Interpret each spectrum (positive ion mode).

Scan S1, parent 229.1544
Major [over 10%]:
229.155 [precursor], 142.086 [C7H12NO2+ (loss of C4H9NO)], 70.065 [C4H8N+]
Minor [up to 10%]:
100.076 [C5H10NO+], 60.081 [C3H10N+], 114.066, 124.076 [C7H10NO+], 170.080 [C8H12NO3+ (loss of C3H9N)], 114.055 [C5H8NO2+], 166.086 [C9H12NO2+ (loss of C2H9NO)], 116.070 [C5H10NO2+], 184.108, 58.066 [C3H8N+], 114.091 [C6H12NO+], 184.045, 84.081 [C5H10N+], 212.091, 72.081 [C4H10N+]
Annotation: [M]+ of C11H21N2O3; best candidate, uncertain: Tmap, CC(C(=O)N1CCCC1C(=O)[O-])[N+](C)(C)C. Estimated probability 0.69. RT = 0.3 min.
Chance of each structure for C11H20N2O3 [M]+: Tmap, CC(C(=O)N1CCCC1C(=O)[O-])[N+](C)(C)C, p=0.69 | other, p=0.31

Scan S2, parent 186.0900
Major [over 10%]:
186.088 [precursor], 140.082 [C6H10N3O+ (loss of CH2O2)], 114.066 [C4H8N3O+ (loss of C3H4O2)], 140.107
Minor [up to 10%]:
144.958, 158.093 [C6H12N3O2+ (loss of CO)], 87.055 [C3H7N2O+ (loss of C4H5NO2)], 115.050 [C4H7N2O2+ (loss of C3H5NO)], 168.102, 72.081 [C4H10N+], 138.056, 162.969, 168.077 [C7H10N3O2+ (loss of H2O)], 122.060, 140.071, 72.045 [C3H6NO+], 132.958, 126.092
Annotation: Likely formula C7H11N3O3 ([M+H]+, ion C7H12N3O3+). Estimated probability 0.82. RT = 0.3 min

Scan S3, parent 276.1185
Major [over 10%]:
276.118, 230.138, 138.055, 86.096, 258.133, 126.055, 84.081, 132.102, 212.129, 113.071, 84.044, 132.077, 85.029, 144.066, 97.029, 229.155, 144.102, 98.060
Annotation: Small ions: 144.102 C7H14NO2+, 144.066 C6H10NO3+, 138.055 C7H8NO2+, 132.102 C6H14NO2+, 126.055 C6H8NO2+, 113.071 C5H9N2O+, 98.060 C5H8NO+, 97.029 C5H5O2+, 86.096 C5H12N+, 85.029 C4H5O2+, 84.081 C5H10N+, 84.044 C4H6NO+. RT = 0.3 min

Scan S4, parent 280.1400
Major [over 10%]:
262.129 [C12H16N5O2+ (loss of H2O)], 84.081 [C5H10N+], 130.086 [C6H12NO2+], 280.139 [precursor], 244.118, 196.096 [C10H14NO3+ (loss of C2H4N4)]
Minor [up to 10%]:
112.076 [C6H10NO+], 191.038, 151.087 [C8H11N2O+], 118.086 [C5H12NO2+], 85.029 [C4H5O2+], 100.076 [C5H10NO+], 152.070 [C8H10NO2+], 221.019, 208.097, 127.039 [C6H7O3+], 235.144, 87.044 [C4H7O2+]
Annotation: Likely formula C12H17N5O3 ([M+H]+, ion C12H18N5O3+). A better scan would help confirm this. Estimated probability 0.76. RT = 0.3 min

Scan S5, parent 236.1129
Major [over 10%]:
88.076 [C4H10NO+], 190.143, 236.112 [precursor], 70.065 [C4H8N+], 190.098, 192.124 [C8H18NO4+ (loss of CO2)], 84.081 [C5H10N+]
Minor [up to 10%]:
218.102 [C9H16NO5+ (loss of H2O)], 95.060, 130.050 [C5H8NO3+], 104.071 [C4H10NO2+], 134.026, 172.097 [C8H14NO3+ (loss of CH2O2 + H2O)], 108.045 [C6H6NO+], 88.040 [C3H6NO2+], 174.113 [C8H16NO3+ (loss of CH2O3)], 56.050 [C3H6N+], 219.946
Annotation: Best ion formula, uncertain: C9H18NO6+. Estimated probability 0.75. RT = 0.3 min

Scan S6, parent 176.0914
Major [over 10%]:
130.123, 70.065 [C4H8N+], 84.044 [C4H6NO+ (loss of C3H8O3)], 60.056, 116.071 [C5H10NO2+ (loss of C2H4O2)], 130.086 [C6H12NO2+ (loss of CH2O2)], 130.050 [C5H8NO3+ (loss of C2H6O)], 176.093 [precursor], 130.097
Minor [up to 10%]:
158.093, 74.060 [C3H8NO+], 87.044 [C4H7O2+ (loss of C3H7NO2)], 112.076 [C6H10NO+ (loss of CH2O2 + H2O)], 112.112, 158.081 [C7H12NO3+ (loss of H2O)], 85.028 [C4H5O2+ (loss of C3H9NO2)], 72.081 [C4H10N+], 56.050 [C3H6N+]
Annotation: Likely formula C7H13NO4 ([M+H]+, ion C7H14NO4+). Estimated probability 0.95. RT = 0.4 min

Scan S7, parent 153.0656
Major [over 10%]:
153.066 [precursor]
Minor [up to 10%]:
110.060 [C6H8NO+ (loss of HNCO)], 110.035, 95.060 [C5H7N2+ (loss of C2H2O2)], 130.982, 126.055 [C6H8NO2+ (loss of HCN)], 111.044 [C6H7O2+ (loss of CH2N2)], 125.060, 79.054 [C6H7+ (loss of CH2N2O2)], 107.049, 97.028 [C5H5O2+ (loss of C2H4N2)], 84.044 [C4H6NO+ (loss of C3H3NO)], 128.045, 135.044, 82.065 [C5H8N+ (loss of C2HNO2)], 124.076, 122.023 [C6H4NO2+ (loss of CH5N)], 136.087
Annotation: [M+H]+ of C7H8N2O2; best candidate, uncertain: N1-Methyl-2-pyridone-5-carboxamide, Cn1cc(C(N)=O)ccc1=O. Estimated probability 0.66. RT = 0.4 min.
Chance of each structure for C7H8N2O2 [M+H]+: N1-Methyl-2-pyridone-5-carboxamide, Cn1cc(C(N)=O)ccc1=O, p=0.66 | other, p=0.34

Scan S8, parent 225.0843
Major [over 10%]:
225.085 [precursor], 154.047 [C5H9NNaO3+ (loss of C3H5NO)], 112.037 [C3H7NNaO2+], 94.065 [C6H8N+], 85.065 [C5H9O+], 178.122
Minor [up to 10%]:
96.044 [C5H6NO+], 84.081 [C5H10N+], 180.102, 208.096, 110.071, 207.113, 179.117, 139.086 [C7H11N2O+ (loss of CH3NaO3)], 138.055 [C7H8NO2+ (loss of CH6NNaO2)], 108.044 [C6H6NO+], 87.044, 126.055
Annotation: Best ion formula, uncertain: C8H14N2NaO4+. The call may need more than this one scan. Estimated probability 0.83. RT = 0.4 min.
Chance of each structure for C8H14N2O4 [M+Na]+: Hydroxyprolyl-Alanine, CC(NC(=O)C1CC(O)CN1)C(=O)O, p=0.09 | 2-[[(2S)-2-acetamidopropanoyl]amino]propanoic acid, CC(=O)NC(C)C(=O)NC(C)C(=O)O, p=0.09 | other, p=0.82

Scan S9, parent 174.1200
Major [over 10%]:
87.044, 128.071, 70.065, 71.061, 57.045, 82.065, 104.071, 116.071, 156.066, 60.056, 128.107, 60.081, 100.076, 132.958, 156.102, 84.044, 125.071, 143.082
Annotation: Small ions: 60.081 C3H10N+. RT = 0.4 min

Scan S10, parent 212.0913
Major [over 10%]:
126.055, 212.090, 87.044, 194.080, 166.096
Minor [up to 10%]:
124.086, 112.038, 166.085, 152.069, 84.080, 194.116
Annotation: Formula candidates: C10H14NO4+ 0.90. Top candidate: [M+H]+ of C10H13NO4. Assuming C10H14NO4+: peaks explained: 126.055 C6H8NO2+, 112.038 C5H6NO2+, 87.044 C4H7O2+, 84.080 C5H10N+. Mass differences fit H2O to 194.080. RT = 0.4 min

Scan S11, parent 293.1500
Major [over 10%]:
87.044 [C4H7O2+], 293.148 [precursor], 148.039 [C8H6NO2+], 146.060 [C9H8NO+], 234.076 [C12H12NO4+ (loss of C3H9N)]
Minor [up to 10%]:
84.081 [C5H10N+], 146.118, 230.139
Annotation: Likely formula C15H21N2O4 ([M]+, ion C15H21N2O4+). Estimated probability 0.87. RT = 0.4 min.
Chance of each structure for C15H21N2O4 [M]+: C[N+](C)(C)CCOC(=O)CC1(O)C(=O)Nc2ccccc21 (in silico), p=0.23 | other, p=0.77

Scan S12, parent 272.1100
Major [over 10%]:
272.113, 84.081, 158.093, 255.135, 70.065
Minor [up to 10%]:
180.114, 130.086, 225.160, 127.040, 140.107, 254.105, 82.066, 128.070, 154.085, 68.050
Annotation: Small ions: 140.107 C8H14NO+, 128.070 C6H10NO2+, 84.081 C5H10N+, 82.066 C5H8N+, 70.065 C4H8N+. RT = 0.4 min

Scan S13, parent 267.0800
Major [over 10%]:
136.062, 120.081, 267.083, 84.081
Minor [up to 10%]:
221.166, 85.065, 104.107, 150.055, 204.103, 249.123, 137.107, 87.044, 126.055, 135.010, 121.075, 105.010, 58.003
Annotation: Small ions: 137.107 C8H13N2+, 136.062 C5H6N5+, 126.055 C6H8NO2+, 120.081 C8H10N+, 87.044 C4H7O2+, 85.065 C5H9O+, 84.081 C5H10N+. RT = 0.4 min

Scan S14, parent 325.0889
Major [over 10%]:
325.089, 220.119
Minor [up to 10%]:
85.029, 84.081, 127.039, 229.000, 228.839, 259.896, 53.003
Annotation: Small ions: 127.039 C6H7O3+, 85.029 C4H5O2+, 84.081 C5H10N+. RT = 0.5 min

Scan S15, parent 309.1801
Major [over 10%]:
309.180 [precursor], 84.081 [C5H10N+], 130.086 [C6H12NO2+], 110.060 [C6H8NO+], 120.081 [C8H10N+], 132.080 [C9H10N+]
Minor [up to 10%]:
200.128 [C10H18NO3+], 292.118, 264.123 [C14H18NO4+ (loss of C2H7N)], 166.086 [C9H12NO2+], 88.076 [C4H10NO+], 85.065 [C5H9O+], 254.865, 130.065 [C9H8N+]
Annotation: Best ion formula, uncertain: C16H25N2O4+. Estimated probability 0.81. RT = 0.5 min

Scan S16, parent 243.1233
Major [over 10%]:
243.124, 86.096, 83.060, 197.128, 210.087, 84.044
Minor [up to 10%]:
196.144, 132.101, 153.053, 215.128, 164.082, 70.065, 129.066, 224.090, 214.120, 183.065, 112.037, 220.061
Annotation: Mass differences fit CO to 215.128. Small ions: 132.101 C6H14NO2+, 86.096 C5H12N+, 84.044 C4H6NO+, 83.060 C4H7N2+, 70.065 C4H8N+. RT = 0.5 min

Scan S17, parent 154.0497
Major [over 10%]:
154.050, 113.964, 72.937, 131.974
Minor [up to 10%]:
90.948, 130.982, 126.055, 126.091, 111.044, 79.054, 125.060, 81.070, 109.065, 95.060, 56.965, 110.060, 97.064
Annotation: Reads as inorganic or metal-containing ion. Estimated probability 0.80. RT = 0.5 min

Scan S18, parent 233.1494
Major [over 10%]:
74.060 [C3H8NO+], 132.102 [C6H14NO2+], 187.144 [C9H19N2O2+ (loss of CH2O2)], 86.096 [C5H12N+]
Minor [up to 10%]:
233.150 [precursor], 56.050 [C3H6N+], 215.091, 186.113, 84.045
Annotation: Likely formula C10H20N2O4 ([M+H]+, ion C10H21N2O4+). Estimated probability 0.98. RT = 0.5 min.
Chance of each structure for C10H20N2O4 [M+H]+: Threonylleucine, CC(C)CC(NC(=O)C(N)C(C)O)C(=O)O, p=0.30 | Thr-Ile, CCC(C)C(NC(=O)C(N)C(C)O)C(=O)O, p=0.10 | other, p=0.60

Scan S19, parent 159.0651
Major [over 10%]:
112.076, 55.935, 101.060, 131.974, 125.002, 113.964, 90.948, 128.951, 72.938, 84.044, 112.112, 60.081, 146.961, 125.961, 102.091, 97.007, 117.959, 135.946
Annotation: Small ions: 101.060 C5H9O2+, 84.044 C4H6NO+. RT = 0.6 min

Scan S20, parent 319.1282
Major [over 10%]:
301.117 [C16H17N2O4+ (loss of H2O)], 319.130 [precursor], 257.092 [C14H13N2O3+ (loss of C2H6O2)], 211.086 [C13H11N2O+]
Minor [up to 10%]:
179.864, 139.919, 72.913
Annotation: Best ion formula, uncertain: C16H19N2O5+. A better scan would help confirm this. Estimated probability 0.80. RT = 0.6 min.
Chance of each structure for C16H18N2O5 [M+H]+: OCc1cc2c([nH]c3ccccc32)c(C(O)C(O)C(O)CO)n1, p=0.07 | 1-(1H-perimidin-2-yl)pentane-1,2,3,4,5-pentol, OCC(O)C(O)C(O)C(O)C1=Nc2cccc3cccc(c23)N1, p=0.03 | other, p=0.90

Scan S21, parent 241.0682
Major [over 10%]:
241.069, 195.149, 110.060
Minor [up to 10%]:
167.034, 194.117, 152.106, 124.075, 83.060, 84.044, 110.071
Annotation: Best ion formula, uncertain: C9H14NaO6+. This ion alone may not settle the call. RT = 0.6 min

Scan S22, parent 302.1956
Major [over 10%]:
102.091 [C5H12NO+], 302.194 [precursor], 123.117 [C9H15+], 84.081 [C5H10N+]
Minor [up to 10%]:
81.070 [C6H9+], 123.025, 120.953, 278.307, 205.953, 146.179, 50.996
Annotation: [M+H]+ of C15H27NO5; best candidate, uncertain: CC1(C)CC(OC(=O)CCC(=O)O)CC(C)(C)N1CCO. Estimated probability 0.63. RT = 0.6 min.
Chance of each structure for C15H27NO5 [M+H]+: CC1(C)CC(OC(=O)CCC(=O)O)CC(C)(C)N1CCO, p=0.63 | CC1(C)CC(O)CC(C)(C)N1CCOC(=O)CCC(=O)O, p=0.05 | CCON1C(C)(C)CC(OC(=O)CCC(=O)O)CC1(C)C, p=0.04 | CC(O)N1C(C)(C)CC(OC(=O)CCC(=O)O)CC1(C)C, p=0.03 | other, p=0.25

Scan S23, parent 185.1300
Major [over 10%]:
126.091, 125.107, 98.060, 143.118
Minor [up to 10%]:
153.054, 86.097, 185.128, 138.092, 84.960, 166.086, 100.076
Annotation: Small ions: 143.118 C7H15N2O+, 126.091 C7H12NO+, 125.107 C7H13N2+, 98.060 C5H8NO+. RT = 0.6 min

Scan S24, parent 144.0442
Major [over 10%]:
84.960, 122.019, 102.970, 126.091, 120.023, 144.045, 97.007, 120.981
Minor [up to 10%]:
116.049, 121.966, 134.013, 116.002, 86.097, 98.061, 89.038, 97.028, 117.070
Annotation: Best ion formula, uncertain: C9H6NO+. A better scan would help confirm this. Some main peaks are unassigned, so the spectrum may be mixed. RT = 0.7 min

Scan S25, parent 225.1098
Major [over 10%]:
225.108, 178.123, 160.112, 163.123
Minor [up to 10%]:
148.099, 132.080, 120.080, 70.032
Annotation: Small ions: 160.112 C11H14N+, 132.080 C9H10N+, 120.080 C8H10N+. RT = 0.7 min

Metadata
Sample origin: Homo sapiens
Mass spectrometer: Q Exactive
Run details: time: visit 1; extract: ethanol-water (9:1); method: C18 reverse phase, positive mode, Q Exactive; treatment: sleep restriction/sleep loss; material: stool
Title: ONR Primary - Stool
